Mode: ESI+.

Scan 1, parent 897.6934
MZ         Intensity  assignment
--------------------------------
897.693    100        precursor
81.070     30         C6H9+
731.464    20
95.086     20         C7H11+
619.470    18
93.070     17         C7H9+
601.519    16
121.102    14         C9H13+
599.514    14         C41H68NaO+
109.102    12
541.258    12
135.119    11
79.055     10         C6H7+
729.458    10
Best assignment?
Likely formula C57H94O6 ([M+Na]+, ion C57H94NaO6+). Likely class: Glycerolipids. A better scan would help confirm this. (p = 0.76). Elutes at 417 s.

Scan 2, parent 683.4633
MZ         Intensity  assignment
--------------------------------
134.982    100        CH5NaO4P+
571.469    94         C35H64NaO4+
573.487    65         C35H66NaO4+
572.473    50
95.087     21         C7H11+
81.071     19         C6H9+
317.252    10
97.102     9          C7H13+
282.282    9
117.092    8          C6H13O2+
313.277    8
109.102    8          C8H13+
169.028    7
549.493    7
Best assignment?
[M+Na]+ of C36H69O8P; a weak lead is CCCCCCCCCC=CCCCCCCCC(=O)OC(COC(=O)CCCCCCCCCCCC)COP(=O)(O)OC or something close to it. Likely class: Glycerophospholipids. (p = 0.52). Elutes at 418 s.

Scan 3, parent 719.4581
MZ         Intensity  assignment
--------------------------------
621.485    100        C39H66NaO4+ loss of H3PO4
120.966    62
622.487    57
81.070     49         C6H9+
95.086     42         C7H11+
719.462    32         precursor
599.502    31         C37H68NaO4+
600.506    19
109.102    17         C8H13+
93.071     16         C7H9+
623.504    13         C39H68NaO4+ loss of HO4P
107.086    10         C8H11+
121.102    7          C9H13+
123.118    6          C9H15+
What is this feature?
Best ion formula, uncertain: C39H69NaO8P+. (p = 0.55). Elutes at 420 s.

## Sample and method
Species: Zea mays with Bacillus subtilis
Mass spectrometer: Q-Exactive
Preparation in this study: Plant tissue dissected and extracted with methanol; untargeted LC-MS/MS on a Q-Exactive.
Material: corn plant tissue
Extract: methanol
Treatment: Bacillus subtilis inoculation
Dataset: Corn-Bacillus Interaction V
